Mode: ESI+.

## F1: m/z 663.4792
663.480  1.000 precursor
497.383  0.120
495.265  0.058
498.387  0.050
439.212  0.042
110.072  0.035
383.147  0.031
496.278  0.028
551.338  0.026
99.118  0.026 C7H15+
236.240  0.024
264.272  0.014
112.088  0.013
552.341  0.011
327.081  0.010
440.211  0.010
447.352  0.010
262.257  0.010
Which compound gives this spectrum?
Tentative composition C37H68NaO8+. This scan alone may not settle the call. Confidence 0.72. tR 9.4 min.
Chance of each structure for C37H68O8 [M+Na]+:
  CCCCC(CC)C(=O)OCC(COC(=O)C(CC)CCCC)(COC(=O)C(CC)CCCC)COC(=O)C(CC)CCCC (17%)
  [3-octanoyloxy-2,2-bis(octanoyloxymethyl)propyl] octanoate, CCCCCCCC(=O)OCC(COC(=O)CCCCCCC)(COC(=O)CCCCCCC)COC(=O)CCCCCCC (11%)
  CC(C)C(C(=O)OCC(COC(=O)C(C(C)C)C(C)C)(COC(=O)C(C(C)C)C(C)C)COC(=O)C(C(C)C)C(C)C)C(C)C (4%)
  CC(C)CCCCC(=O)OCC(COC(=O)CCCCC(C)C)(COC(=O)CCCCC(C)C)COC(=O)CCCCC(C)C (3%)
  something else (65%)

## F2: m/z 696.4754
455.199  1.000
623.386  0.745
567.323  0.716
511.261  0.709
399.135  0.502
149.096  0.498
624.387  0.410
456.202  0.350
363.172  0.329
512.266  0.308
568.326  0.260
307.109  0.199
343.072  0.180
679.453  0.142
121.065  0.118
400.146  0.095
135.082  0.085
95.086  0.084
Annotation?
Low-mass fragments fit 95.086 C7H11+. tR 9.6 min.

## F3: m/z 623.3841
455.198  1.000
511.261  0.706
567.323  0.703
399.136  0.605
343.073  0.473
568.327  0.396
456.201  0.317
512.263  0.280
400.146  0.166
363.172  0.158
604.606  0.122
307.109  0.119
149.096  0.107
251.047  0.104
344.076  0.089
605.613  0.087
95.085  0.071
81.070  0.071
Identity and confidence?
Mass differences fit C4H8 to 567.323. Low-mass fragments fit 149.096 C10H13O+, 95.085 C7H11+, 81.070 C6H9+. tR 9.6 min.

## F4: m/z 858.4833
119.086  1.000 C9H11+
427.252  0.394
428.253  0.157
229.002  0.093
120.089  0.089
133.065  0.062 C9H9O+
129.055  0.056 C6H9O3+
413.217  0.055 C21H33O8+
111.044  0.054 C6H7O2+
135.080  0.046 C9H11O+
99.044  0.042 C5H7O2+
429.251  0.039
81.034  0.039
91.054  0.031
265.074  0.028
214.986  0.028
247.012  0.028
297.064  0.026
What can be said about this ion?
Tentative composition C43H72NO16+. Another ion of the same compound would help confirm this. Confidence 0.74. tR 9.4 min.

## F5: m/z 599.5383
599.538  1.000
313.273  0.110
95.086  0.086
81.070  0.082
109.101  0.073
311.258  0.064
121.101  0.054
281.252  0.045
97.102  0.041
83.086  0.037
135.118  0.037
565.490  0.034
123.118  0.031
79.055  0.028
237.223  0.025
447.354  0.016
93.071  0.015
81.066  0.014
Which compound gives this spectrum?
Tentative formulas, best first: C40H71O3+ (score 0.63, explains 64%). Top candidate: [M+H]+ of C40H70O3. If C40H71O3+: peaks explained: 313.273 C19H37O3+, 311.258 C19H35O3+, 121.101 C9H13+, 109.101 C8H13+, 97.102 C7H13+, 95.086 C7H11+, 93.071 C7H9+, 83.086 C6H11+, 81.070 C6H9+, 79.055 C6H7+. tR 9.5 min.

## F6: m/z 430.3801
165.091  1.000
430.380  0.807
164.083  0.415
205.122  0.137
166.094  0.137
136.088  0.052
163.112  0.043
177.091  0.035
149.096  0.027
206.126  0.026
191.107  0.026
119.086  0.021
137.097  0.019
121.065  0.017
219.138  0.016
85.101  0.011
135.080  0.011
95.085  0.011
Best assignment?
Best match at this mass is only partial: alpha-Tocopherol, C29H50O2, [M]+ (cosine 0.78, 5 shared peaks). tR 9.5 min.

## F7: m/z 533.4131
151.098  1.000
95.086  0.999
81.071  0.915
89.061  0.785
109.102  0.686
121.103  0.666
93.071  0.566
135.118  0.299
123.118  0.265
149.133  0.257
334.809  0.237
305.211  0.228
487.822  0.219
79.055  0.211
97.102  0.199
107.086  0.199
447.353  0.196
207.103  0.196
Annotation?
Low-mass fragments fit 149.133 C11H17+, 107.086 C8H11+, 97.102 C7H13+, 95.086 C7H11+, 93.071 C7H9+, 89.061 C4H9O2+, 81.071 C6H9+, 79.055 C6H7+. tR 9.4 min.

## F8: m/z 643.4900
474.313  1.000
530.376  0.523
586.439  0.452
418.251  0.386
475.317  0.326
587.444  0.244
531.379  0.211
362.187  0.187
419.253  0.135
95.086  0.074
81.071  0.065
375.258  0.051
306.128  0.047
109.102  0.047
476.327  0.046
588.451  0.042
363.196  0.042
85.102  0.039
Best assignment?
Low-mass fragments fit 95.086 C7H11+, 81.071 C6H9+. tR 9.5 min.

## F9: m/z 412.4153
412.415  1.000 precursor
254.284  0.352 C17H36N+ loss of C9H18O2
395.397  0.331
185.154  0.286 C11H21O2+
394.404  0.141 C26H52NO+ loss of H2O
396.400  0.130
95.085  0.130 C7H11+
85.101  0.117 C6H13+
81.070  0.096 C6H9+
272.299  0.082
255.291  0.067
97.102  0.064 C7H13+
109.102  0.059 C8H13+
83.086  0.057 C6H11+
186.158  0.028
254.261  0.021
259.220  0.021
213.186  0.018
Best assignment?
Tentative composition C26H54NO2+. Confidence 0.59. tR 9.4 min.
Chance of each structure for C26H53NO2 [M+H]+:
  NAE 24:0, CCCCCCCCCCCCCCCCCCCCCCCC(=O)NCCO (25%)
  something else (75%)

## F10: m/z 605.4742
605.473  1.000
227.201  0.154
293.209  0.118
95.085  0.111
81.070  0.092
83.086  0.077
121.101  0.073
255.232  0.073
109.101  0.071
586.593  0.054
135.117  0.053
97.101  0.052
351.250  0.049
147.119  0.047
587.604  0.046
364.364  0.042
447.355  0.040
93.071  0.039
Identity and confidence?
Low-mass fragments fit 135.117 C10H15+, 121.101 C9H13+, 109.101 C8H13+, 97.101 C7H13+, 95.085 C7H11+, 93.071 C7H9+, 83.086 C6H11+, 81.070 C6H9+. tR 9.4 min.

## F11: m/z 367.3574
153.127  1.000 C10H17O+
135.117  0.766 C10H15+
171.138  0.289 C10H19O2+ loss of C14H28
95.086  0.211 C7H11+
107.086  0.202 C8H11+
97.065  0.170 C6H9O+
81.070  0.146 C6H9+
93.070  0.143 C7H9+
154.131  0.129
109.101  0.106 C8H13+
83.086  0.089 C6H11+
136.120  0.086
85.102  0.081 C6H13+
324.332  0.076
111.118  0.074
111.082  0.061
161.135  0.056
147.118  0.050
Annotation?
C24H47O2+; most likely C24H46O2 as [M+H]+. No structure assigned. Confidence 0.83. tR 9.6 min.
Chance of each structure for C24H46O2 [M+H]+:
  C=CCCCCCCCC(=O)OCCCCCCCCCCCCCC (in silico) (16%)
  something else (84%)

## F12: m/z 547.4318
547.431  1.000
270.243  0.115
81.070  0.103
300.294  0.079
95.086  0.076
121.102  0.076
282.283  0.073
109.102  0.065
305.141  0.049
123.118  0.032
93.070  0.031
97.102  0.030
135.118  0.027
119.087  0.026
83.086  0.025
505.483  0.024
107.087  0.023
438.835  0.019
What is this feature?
Composition C32H60NaO5+; not identified further. Another ion of the same compound would help confirm this. tR 9.6 min.

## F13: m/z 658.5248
497.383  1.000 C29H53O6+ loss of C8H19NO2
498.387  0.368
99.117  0.094 C7H15+
591.497  0.061
499.390  0.042
371.279  0.040 C21H39O5+
447.347  0.039
319.224  0.033
283.262  0.025
127.112  0.021
592.498  0.016
320.227  0.014
375.251  0.012
90.977  0.012
100.120  0.011
372.285  0.010
What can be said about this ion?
[M+NH4]+ of C37H68O8; a weak lead is CCCCC(CC)C(=O)OCC(COC(=O)C(CC)CCCC)(COC(=O)C(CC)CCCC)COC(=O)C(CC)CCCC or something close to it. Confidence 0.51. tR 9.4 min.
Chance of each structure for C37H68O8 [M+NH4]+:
  CCCCC(CC)C(=O)OCC(COC(=O)C(CC)CCCC)(COC(=O)C(CC)CCCC)COC(=O)C(CC)CCCC (42%)
  [3-octanoyloxy-2,2-bis(octanoyloxymethyl)propyl] octanoate, CCCCCCCC(=O)OCC(COC(=O)CCCCCCC)(COC(=O)CCCCCCC)COC(=O)CCCCCCC (10%)
  CCCC(CCC)C(=O)OCC(COC(=O)C(CCC)CCC)(COC(=O)C(CCC)CCC)COC(=O)C(CCC)CCC (6%)
  CC(C)C(C(=O)OCC(COC(=O)C(C(C)C)C(C)C)(COC(=O)C(C(C)C)C(C)C)COC(=O)C(C(C)C)C(C)C)C(C)C (4%)
  something else (38%)

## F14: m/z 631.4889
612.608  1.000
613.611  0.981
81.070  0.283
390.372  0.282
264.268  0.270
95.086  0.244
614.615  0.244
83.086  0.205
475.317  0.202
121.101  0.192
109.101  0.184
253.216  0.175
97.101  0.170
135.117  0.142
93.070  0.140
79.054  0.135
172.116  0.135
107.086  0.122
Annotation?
Tentative composition C37H68NaO6+. This scan alone may not settle the call. tR 9.5 min.

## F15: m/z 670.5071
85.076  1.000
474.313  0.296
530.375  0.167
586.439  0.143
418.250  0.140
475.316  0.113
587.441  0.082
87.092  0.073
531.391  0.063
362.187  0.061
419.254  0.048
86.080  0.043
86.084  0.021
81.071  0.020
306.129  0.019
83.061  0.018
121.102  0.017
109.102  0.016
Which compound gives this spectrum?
Low-mass fragments fit 87.092 C4H11N2+, 85.076 C4H9N2+. tR 9.5 min.

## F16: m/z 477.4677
245.226  1.000 C18H29+
263.237  0.770 C18H31O+
81.070  0.728 C6H9+
95.086  0.710 C7H11+
83.086  0.693 C6H11+
133.101  0.632 C10H13+
97.101  0.609 C7H13+
109.101  0.525 C8H13+
121.101  0.387 C9H13+
119.087  0.375
147.117  0.370 C11H15+
107.086  0.343 C8H11+
161.132  0.342 C12H17+
111.117  0.323 C8H15+
149.133  0.322 C11H17+
85.101  0.307 C6H13+
123.118  0.302
93.071  0.265 C7H9+
Annotation?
C32H61O2+; most likely C32H60O2 as [M+H]+. No structure assigned. Confidence 0.89. tR 9.3 min.
Chance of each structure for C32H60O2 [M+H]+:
  tetradecyl (8Z,11Z)-octadeca-8,11-dienoate, CCCCCCC=CCC=CCCCCCCC(=O)OCCCCCCCCCCCCCC (28%)
  11-methyltridecyl (9Z,12Z)-octadeca-9,12-dienoate, CCCCCC=CCC=CCCCCCCCC(=O)OCCCCCCCCCCC(C)CC (9%)
  12-methyltridecyl (9Z,12Z)-octadeca-9,12-dienoate, CCCCCC=CCC=CCCCCCCCC(=O)OCCCCCCCCCCCC(C)C (4%)
  something else (59%)

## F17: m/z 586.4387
474.313  1.000 C28H45NO3P+ loss of C8H16
530.375  0.508 C32H53NO3P+ loss of C4H8
418.250  0.472 C24H37NO3P+ loss of C12H24
475.316  0.371
362.188  0.296 C20H29NO3P+
531.379  0.214
586.438  0.210 precursor
306.125  0.154 C16H21NO3P+
419.254  0.139
363.191  0.074
250.062  0.037
476.319  0.036
282.161  0.034
307.128  0.027
532.381  0.025
226.099  0.022
324.208  0.015
420.258  0.012
Best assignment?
C36H61NO3P+; most likely C36H60NO3P as [M+H]+. No structure assigned. Class: Benzene and substituted derivatives. Confidence 0.83. tR 9.5 min.
Chance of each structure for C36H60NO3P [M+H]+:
  CCCCN(CCCC)P(=O)(Oc1ccc(C(C)(C)C)cc1C(C)(C)C)Oc1ccc(C(C)(C)C)cc1C(C)(C)C (in silico) (11%)
  CC(C)(C)c1cc(C(C)(C)C)c(OP(N)(=O)Oc2c(C(C)(C)C)cc(C(C)(C)C)cc2C(C)(C)C)c(C(C)(C)C)c1 (in silico) (3%)
  something else (86%)

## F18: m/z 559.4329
283.267  1.000
81.071  0.537 C6H9+
283.231  0.486
109.103  0.442
95.087  0.420 C7H11+
333.244  0.399 C21H33O3+
305.212  0.344 C19H29O3+
311.262  0.335
284.269  0.295
121.102  0.285 C9H13+
135.118  0.251 C10H15+
83.086  0.176 C6H11+
123.117  0.165 C9H15+
97.102  0.154 C7H13+
311.298  0.128
93.071  0.124 C7H9+
85.102  0.123 C6H13+
269.250  0.110
Identity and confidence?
Tentative composition C33H60NaO5+. Confidence 0.74. tR 9.4 min.

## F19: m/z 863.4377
863.438  1.000 precursor
561.264  0.070 C28H42NaO10+
729.367  0.026
562.277  0.023
119.087  0.016
283.268  0.015
679.489  0.008
730.374  0.007
Annotation?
Tentative composition C43H68NaO16+. This scan alone may not settle the call. Confidence 0.76. tR 9.4 min.

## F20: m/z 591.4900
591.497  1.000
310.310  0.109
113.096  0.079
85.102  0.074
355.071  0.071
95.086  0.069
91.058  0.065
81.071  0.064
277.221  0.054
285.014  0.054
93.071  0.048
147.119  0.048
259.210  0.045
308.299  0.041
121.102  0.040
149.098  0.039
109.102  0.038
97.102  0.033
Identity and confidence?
Low-mass fragments fit 109.102 C8H13+, 97.102 C7H13+, 95.086 C7H11+, 93.071 C7H9+, 85.102 C6H13+, 81.071 C6H9+. tR 9.5 min.

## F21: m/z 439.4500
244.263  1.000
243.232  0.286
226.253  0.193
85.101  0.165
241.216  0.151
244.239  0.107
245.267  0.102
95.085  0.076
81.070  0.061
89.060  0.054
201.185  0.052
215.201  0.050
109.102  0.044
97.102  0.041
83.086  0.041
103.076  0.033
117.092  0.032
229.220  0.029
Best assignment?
Tentative composition C29H59O2+. This scan alone may not settle the call. Some main peaks are unassigned, so the spectrum may be mixed. tR 9.4 min.

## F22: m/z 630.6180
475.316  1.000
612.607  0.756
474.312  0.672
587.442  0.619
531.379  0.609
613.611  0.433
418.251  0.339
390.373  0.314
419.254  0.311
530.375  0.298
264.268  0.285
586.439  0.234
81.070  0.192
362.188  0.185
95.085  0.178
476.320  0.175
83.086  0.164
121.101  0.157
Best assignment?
Tentative composition C42H80NO2+. This scan alone may not settle the call. Some main peaks are unassigned, so the spectrum may be mixed. tR 9.5 min.

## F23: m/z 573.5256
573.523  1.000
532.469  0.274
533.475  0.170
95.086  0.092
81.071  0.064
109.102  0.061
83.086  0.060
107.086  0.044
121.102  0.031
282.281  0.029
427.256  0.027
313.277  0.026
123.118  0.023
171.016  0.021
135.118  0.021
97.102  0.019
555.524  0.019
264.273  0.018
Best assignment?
Tentative composition C38H69O3+. Another ion of the same compound would help confirm this. tR 9.4 min.

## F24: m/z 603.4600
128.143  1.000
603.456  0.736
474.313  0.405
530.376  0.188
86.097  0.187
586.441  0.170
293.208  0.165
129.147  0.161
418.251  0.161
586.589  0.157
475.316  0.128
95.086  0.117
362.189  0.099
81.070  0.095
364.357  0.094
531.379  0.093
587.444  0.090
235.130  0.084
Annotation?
Low-mass fragments fit 128.143 C8H18N+, 95.086 C7H11+, 86.097 C5H12N+, 81.070 C6H9+. tR 9.5 min.

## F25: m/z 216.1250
175.098  1.000 C9H11N4+ loss of C2H3N
216.125  0.990 precursor
176.108  0.898
134.071  0.814 C7H8N3+ loss of C4H6N2
174.092  0.524
173.082  0.504 C9H9N4+ loss of C2H5N
176.095  0.461
135.068  0.324
136.089  0.310
95.060  0.291 C5H7N2+ loss of C6H7N3
149.082  0.278 C7H9N4+ loss of C4H5N
110.071  0.253 C5H8N3+ loss of C6H6N2
177.103  0.214
122.071  0.200 C6H8N3+ loss of C5H6N2
81.045  0.193 C4H5N2+ loss of C7H9N3
82.053  0.187
133.065  0.182
200.096  0.178
What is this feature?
Tentative composition C11H14N5+. This spectrum alone may not be enough to confirm it. Confidence 0.80. tR 9.6 min.

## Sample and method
The study covers: Homo sapiens, Propionibacterium acnes
Acquired on: Q Exactive
Preparation in this study: Hair follicle extracts analysed by LC-MS/MS on a Q Exactive (untargeted); targeted detection on a triple quadrupole.
Dataset: hair follicles propimycin detection
Repository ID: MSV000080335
